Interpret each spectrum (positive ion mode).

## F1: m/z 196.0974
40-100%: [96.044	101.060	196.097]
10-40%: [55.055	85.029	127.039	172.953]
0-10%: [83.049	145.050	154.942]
Tentative formulas, best first: C10H14NO3+ (65% of fragment height). The first would be C10H13NO3 as [M+H]+. Under C10H14NO3+: peaks explained: 127.039 C6H7O3+, 101.060 C5H9O2+, 96.044 C5H6NO+, 85.029 C4H5O2+, 83.049 C5H7O+, 55.055 C4H7+. Elutes at 0.3 min.

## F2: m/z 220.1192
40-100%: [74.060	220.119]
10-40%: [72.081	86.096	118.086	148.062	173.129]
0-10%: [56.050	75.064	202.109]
Tentatively Zeatin, CC(=CCNc1nc[nH]c2ncnc1-2)CO (C10H13N5O, [M+H]+). Confidence 0.63. Elutes at 0.4 min.
Fragment ions: 220.119 C10H14N5O+ precursor; 202.109 C10H12N5+; 148.062 C6H6N5+; 74.060 C3H8NO+; 72.081 C4H10N+; 56.050 C3H6N+
Ranked candidates for C10H13N5O [M+H]+: Zeatin, CC(=CCNc1nc[nH]c2ncnc1-2)CO 0.63; 1-(7H-purin-6-yl)piperidin-4-ol, OC1CCN(c2ncnc3nc[nH]c23)CC1 0.04; something else 0.33

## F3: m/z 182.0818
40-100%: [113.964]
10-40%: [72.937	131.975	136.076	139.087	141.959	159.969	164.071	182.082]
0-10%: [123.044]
The ion is C9H12NO3+. Some main peaks are unassigned, so the spectrum may be mixed. Elutes at 0.5 min.

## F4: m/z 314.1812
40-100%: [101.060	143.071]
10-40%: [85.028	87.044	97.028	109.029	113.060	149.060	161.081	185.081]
Likely formula C12H24O8 ([M+NH4]+, ion C12H28NO8+). Confidence 0.80. Elutes at 0.6 min.
Fragment ions: 185.081 C9H13O4+; 161.081 C7H13O4+; 149.060 C9H9O2+; 143.071 C7H11O3+; 113.060 C6H9O2+; 109.029 C6H5O2+; 101.060 C5H9O2+; 97.028 C5H5O2+; 87.044 C4H7O2+; 85.028 C4H5O2+

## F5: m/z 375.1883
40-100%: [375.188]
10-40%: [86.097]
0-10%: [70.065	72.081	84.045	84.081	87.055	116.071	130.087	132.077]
Ion formula probably C15H27N4O7+. This scan alone may not settle the call. Confidence 0.67. Elutes at 0.6 min.
Fragment ions: 375.188 C15H27N4O7+ precursor; 132.077 C4H10N3O2+; 130.087 C6H12NO2+; 116.071 C5H10NO2+; 87.055 C3H7N2O+; 86.097 C5H12N+; 84.081 C5H10N+; 84.045 C4H6NO+; 72.081 C4H10N+; 70.065 C4H8N+

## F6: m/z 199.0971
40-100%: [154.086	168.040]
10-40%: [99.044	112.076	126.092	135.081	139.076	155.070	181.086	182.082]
The ion is C10H15O4+. Elutes at 0.6 min.

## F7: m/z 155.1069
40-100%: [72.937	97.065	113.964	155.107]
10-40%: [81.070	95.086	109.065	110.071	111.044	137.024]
Likely formula C9H14O2 ([M+H]+, ion C9H15O2+). Confidence 0.86. Elutes at 0.7 min.
Fragment ions: 155.107 C9H15O2+ precursor; 111.044 C6H7O2+; 109.065 C7H9O+; 97.065 C6H9O+; 95.086 C7H11+; 81.070 C6H9+

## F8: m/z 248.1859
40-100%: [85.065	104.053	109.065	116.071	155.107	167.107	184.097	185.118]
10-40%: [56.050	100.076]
Ion formula probably C12H26NO4+. Confidence 0.88. Elutes at 0.7 min.
Fragment ions: 185.118 C10H17O3+; 167.107 C10H15O2+; 155.107 C9H15O2+; 116.071 C5H10NO2+; 109.065 C7H9O+; 100.076 C5H10NO+; 85.065 C5H9O+; 56.050 C3H6N+

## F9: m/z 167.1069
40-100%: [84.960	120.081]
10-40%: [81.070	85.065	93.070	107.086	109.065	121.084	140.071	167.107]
Mass differences fit C2H4O2 to 107.086. By mass alone: 120.081 C8H10N+, 109.065 C7H9O+, 107.086 C8H11+, 93.070 C7H9+, 85.065 C5H9O+, 81.070 C6H9+. Elutes at 0.7 min.

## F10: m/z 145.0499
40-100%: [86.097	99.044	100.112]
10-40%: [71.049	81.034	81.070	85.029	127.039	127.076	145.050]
Mass differences fit H2O to 127.039, CH2O2 to 99.044, C2H4O2 to 85.029, C2H2O3 to 71.049. By mass alone: 127.039 C6H7O3+, 99.044 C5H7O2+, 85.029 C4H5O2+, 81.034 C5H5O+, 71.049 C4H7O+. Elutes at 0.8 min.

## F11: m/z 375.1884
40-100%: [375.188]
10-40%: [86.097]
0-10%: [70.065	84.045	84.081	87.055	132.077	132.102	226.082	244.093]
Likely formula C15H26N4O7 ([M+H]+, ion C15H27N4O7+). Confidence 0.87. Elutes at 0.8 min.
Fragment ions: 375.188 C15H27N4O7+ precursor; 244.093 C9H14N3O5+; 226.082 C9H12N3O4+; 132.102 C6H14NO2+; 132.077 C4H10N3O2+; 87.055 C3H7N2O+; 86.097 C5H12N+; 84.081 C5H10N+; 84.045 C4H6NO+; 70.065 C4H8N+

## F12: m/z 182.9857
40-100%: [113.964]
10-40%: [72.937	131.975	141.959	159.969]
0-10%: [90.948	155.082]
Reads as inorganic or metal-containing ion. Confidence 0.80. Elutes at 0.8 min.

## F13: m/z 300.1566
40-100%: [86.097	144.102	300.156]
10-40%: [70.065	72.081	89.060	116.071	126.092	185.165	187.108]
Ion formula probably C13H22N3O5+. Confidence 0.81. Elutes at 0.9 min.
Fragment ions: 300.156 C13H22N3O5+ precursor; 187.108 C8H15N2O3+; 185.165 C10H21N2O+; 144.102 C7H14NO2+; 126.092 C7H12NO+; 116.071 C5H10NO2+; 89.060 C4H9O2+; 86.097 C5H12N+; 72.081 C4H10N+; 70.065 C4H8N+

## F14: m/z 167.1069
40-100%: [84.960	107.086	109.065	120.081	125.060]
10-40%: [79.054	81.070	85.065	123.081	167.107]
Mass differences fit C3H6 to 125.060, C2H4O2 to 107.086. By mass alone: 125.060 C7H9O2+, 123.081 C8H11O+, 120.081 C8H10N+, 109.065 C7H9O+, 107.086 C8H11+, 85.065 C5H9O+, 81.070 C6H9+, 79.054 C6H7+. Elutes at 0.9 min.

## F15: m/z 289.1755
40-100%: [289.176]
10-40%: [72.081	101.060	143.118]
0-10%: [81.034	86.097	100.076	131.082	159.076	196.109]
Likely formula C13H24N2O5 ([M+H]+, ion C13H25N2O5+). Confidence 0.76. Elutes at 0.9 min.
Fragment ions: 289.176 C13H25N2O5+ precursor; 159.076 C6H11N2O3+; 143.118 C7H15N2O+; 131.082 C5H11N2O2+; 101.060 C5H9O2+; 100.076 C5H10NO+; 86.097 C5H12N+; 81.034 C5H5O+; 72.081 C4H10N+

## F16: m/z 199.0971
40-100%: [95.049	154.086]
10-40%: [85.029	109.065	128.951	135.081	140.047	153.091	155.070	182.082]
Likely formula C10H14O4 ([M+H]+, ion C10H15O4+). Confidence 0.77. Elutes at 1.0 min.
Fragment ions: 155.070 C8H11O3+; 153.091 C9H13O2+; 140.047 C7H8O3+•; 135.081 C9H11O+; 109.065 C7H9O+; 95.049 C6H7O+; 85.029 C4H5O2+

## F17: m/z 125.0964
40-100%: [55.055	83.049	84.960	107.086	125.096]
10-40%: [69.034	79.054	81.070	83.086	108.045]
Likely formula C8H12O ([M+H]+, ion C8H13O+). Confidence 0.75. Elutes at 1.0 min.
Fragment ions: 125.096 C8H13O+ precursor; 107.086 C8H11+; 83.086 C6H11+; 83.049 C5H7O+; 81.070 C6H9+; 79.054 C6H7+; 69.034 C4H5O+; 55.055 C4H7+
Ranked candidates for C8H12O [M+H]+: 3,5-Dimethyl-2-cyclohexen-1-one, CC1=CC(=O)CC(C)C1 0.04; 3,4-dimethylcyclohex-2-en-1-one, CC1=CC(=O)CCC1C 0.04; 2,5-dimethylcyclohex-2-en-1-one, CC1=CCC(C)CC1=O 0.04; something else 0.88

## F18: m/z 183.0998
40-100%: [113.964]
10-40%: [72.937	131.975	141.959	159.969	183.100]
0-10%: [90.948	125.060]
Ion formula probably C6H11N6O+. This spectrum alone may not be enough to confirm it. Some main peaks are unassigned, so the spectrum may be mixed. Elutes at 1.1 min.

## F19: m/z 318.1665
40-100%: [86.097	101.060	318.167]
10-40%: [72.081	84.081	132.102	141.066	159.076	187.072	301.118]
Likely formula C13H23N3O6 ([M+H]+, ion C13H24N3O6+). This scan alone may not settle the call. Confidence 0.85. Elutes at 1.1 min.
Fragment ions: 318.167 C13H24N3O6+ precursor; 187.072 C7H11N2O4+; 159.076 C6H11N2O3+; 141.066 C6H9N2O2+; 132.102 C6H14NO2+; 101.060 C5H9O2+; 86.097 C5H12N+; 84.081 C5H10N+; 72.081 C4H10N+
Ranked candidates for C13H23N3O6 [M+H]+: Gly-Glu-Leu, CC(C)CC(NC(=O)C(CCC(=O)O)NC(=O)CN)C(=O)O 0.10; Gly-Glu-Ile, CCC(C)C(NC(=O)C(CCC(=O)O)NC(=O)CN)C(=O)O 0.06; something else 0.84

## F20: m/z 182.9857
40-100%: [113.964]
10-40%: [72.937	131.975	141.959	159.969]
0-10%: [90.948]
Reads as inorganic or metal-containing ion. Confidence 0.80. Elutes at 1.1 min.

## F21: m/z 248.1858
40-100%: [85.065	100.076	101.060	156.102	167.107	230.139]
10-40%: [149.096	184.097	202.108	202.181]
Ion formula probably C12H26NO4+. Confidence 0.83. Elutes at 1.1 min.
Fragment ions: 202.181 C11H24NO2+; 167.107 C10H15O2+; 149.096 C10H13O+; 101.060 C5H9O2+; 100.076 C5H10NO+; 85.065 C5H9O+

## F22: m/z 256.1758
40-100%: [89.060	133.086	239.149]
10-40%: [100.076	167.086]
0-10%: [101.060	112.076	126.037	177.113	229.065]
Likely pentaethylene glycol, OCCOCCOCCOCCOCCO or a close isomer (C10H22O6, [M+NH4]+). Confidence 0.79. Elutes at 1.1 min.
Fragment ions: 239.149 C10H23O6+; 177.113 C8H17O4+; 133.086 C6H13O3+; 101.060 C5H9O2+; 89.060 C4H9O2+
Ranked candidates for C10H22O6 [M+NH4]+: pentaethylene glycol, OCCOCCOCCOCCOCCO 0.42; something else 0.58

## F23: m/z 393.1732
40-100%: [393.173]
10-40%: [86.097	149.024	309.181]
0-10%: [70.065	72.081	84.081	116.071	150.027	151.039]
By mass alone: 116.071 C5H10NO2+, 86.097 C5H12N+, 84.081 C5H10N+, 72.081 C4H10N+, 70.065 C4H8N+. Elutes at 1.1 min.

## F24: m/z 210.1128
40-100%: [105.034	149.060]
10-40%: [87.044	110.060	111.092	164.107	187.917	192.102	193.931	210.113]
Ion formula probably C11H16NO3+. Confidence 0.88. Elutes at 1.1 min.
Fragment ions: 210.113 C11H16NO3+ precursor; 192.102 C11H14NO2+; 164.107 C10H14NO+; 149.060 C9H9O2+; 110.060 C6H8NO+; 105.034 C7H5O+; 87.044 C4H7O2+
Ranked candidates for C11H15NO3 [M+H]+: N,N-bis(2-hydroxyethyl)benzamide, O=C(c1ccccc1)N(CCO)CCO 0.13; something else 0.87

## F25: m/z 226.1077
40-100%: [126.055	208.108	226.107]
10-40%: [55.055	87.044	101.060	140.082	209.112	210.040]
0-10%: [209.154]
Likely formula C11H15NO4 ([M+H]+, ion C11H16NO4+). Elutes at 1.1 min.

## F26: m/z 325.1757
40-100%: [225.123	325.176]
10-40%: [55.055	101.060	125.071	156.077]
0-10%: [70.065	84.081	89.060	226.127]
Likely formula C16H24N2O5 ([M+H]+, ion C16H25N2O5+). This scan alone may not settle the call. Confidence 0.77. Elutes at 1.2 min.
Fragment ions: 325.176 C16H25N2O5+ precursor; 225.123 C11H17N2O3+; 125.071 C6H9N2O+; 101.060 C5H9O2+; 89.060 C4H9O2+; 84.081 C5H10N+; 70.065 C4H8N+; 55.055 C4H7+

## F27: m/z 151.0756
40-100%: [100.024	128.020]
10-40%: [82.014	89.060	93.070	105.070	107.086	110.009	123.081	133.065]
Likely formula C9H10O2 ([M+H]+, ion C9H11O2+). Elutes at 1.2 min.

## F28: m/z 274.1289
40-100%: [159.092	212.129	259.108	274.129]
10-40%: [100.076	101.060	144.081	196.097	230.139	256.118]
Ion formula probably C12H20NO6+. Confidence 0.59. Elutes at 1.2 min.
Fragment ions: 274.129 C12H20NO6+ precursor; 256.118 C12H18NO5+; 230.139 C11H20NO4+; 212.129 C11H18NO3+; 196.097 C10H14NO3+; 144.081 C10H10N+; 101.060 C5H9O2+; 100.076 C5H10NO+

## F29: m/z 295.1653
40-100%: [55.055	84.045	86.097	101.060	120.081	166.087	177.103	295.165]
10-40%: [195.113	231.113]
Tentatively H-Leu-Tyr-OH, CC(C)CC(N)C(=O)NC(Cc1ccc(O)cc1)C(=O)O or a related isomer (C15H22N2O4, [M+H]+). This scan alone may not settle the call. Confidence 0.64. Elutes at 1.2 min.
Fragment ions: 295.165 C15H23N2O4+ precursor; 231.113 C13H15N2O2+; 195.113 C10H15N2O2+; 177.103 C10H13N2O+; 166.087 C9H12NO2+; 120.081 C8H10N+; 101.060 C5H9O2+; 86.097 C5H12N+; 84.045 C4H6NO+; 55.055 C4H7+
Ranked candidates for C15H22N2O4 [M+H]+: Ile-Tyr, CCC(C)C(N)C(=O)NC(Cc1ccc(O)cc1)C(=O)O 0.06; H-Leu-Tyr-OH, CC(C)CC(N)C(=O)NC(Cc1ccc(O)cc1)C(=O)O 0.04; something else 0.90

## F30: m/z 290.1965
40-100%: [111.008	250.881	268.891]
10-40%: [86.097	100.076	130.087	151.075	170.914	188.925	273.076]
The ion is C14H28NO5+. This scan alone may not settle the call. Confidence 0.94. Elutes at 1.2 min.
Fragment ions: 151.075 C9H11O2+; 130.087 C6H12NO2+; 111.008 C5H3O3+; 100.076 C5H10NO+; 86.097 C5H12N+

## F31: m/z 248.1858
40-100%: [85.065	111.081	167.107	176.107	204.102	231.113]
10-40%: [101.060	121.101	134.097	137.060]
The ion is C12H26NO4+. Confidence 0.93. Elutes at 1.3 min.
Fragment ions: 167.107 C10H15O2+; 121.101 C9H13+; 111.081 C7H11O+; 101.060 C5H9O2+; 85.065 C5H9O+

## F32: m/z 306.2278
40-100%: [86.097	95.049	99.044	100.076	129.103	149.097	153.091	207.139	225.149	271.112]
Ion formula probably C15H32NO5+. Another ion of the same compound would help confirm this. Confidence 0.81. Elutes at 1.3 min.
Fragment ions: 225.149 C13H21O3+; 207.139 C13H19O2+; 153.091 C9H13O2+; 149.097 C10H13O+; 100.076 C5H10NO+; 99.044 C5H7O2+; 95.049 C6H7O+; 86.097 C5H12N+

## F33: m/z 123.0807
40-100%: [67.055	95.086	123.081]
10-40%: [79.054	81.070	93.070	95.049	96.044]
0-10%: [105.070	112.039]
Likely formula C8H10O ([M+H]+, ion C8H11O+). Confidence 0.82. Elutes at 1.3 min.
Fragment ions: 123.081 C8H11O+ precursor; 105.070 C8H9+; 95.086 C7H11+; 95.049 C6H7O+; 93.070 C7H9+; 81.070 C6H9+; 79.054 C6H7+; 67.055 C5H7+

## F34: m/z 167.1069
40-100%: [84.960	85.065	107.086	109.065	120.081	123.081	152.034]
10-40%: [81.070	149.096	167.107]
Mass differences fit H2O to 149.096, C2H4O2 to 107.086. By mass alone: 149.096 C10H13O+, 123.081 C8H11O+, 120.081 C8H10N+, 109.065 C7H9O+, 107.086 C8H11+, 85.065 C5H9O+, 81.070 C6H9+. Elutes at 1.3 min.

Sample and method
Organism or sample type: Homo sapiens
Acquired on: Q Exactive
Study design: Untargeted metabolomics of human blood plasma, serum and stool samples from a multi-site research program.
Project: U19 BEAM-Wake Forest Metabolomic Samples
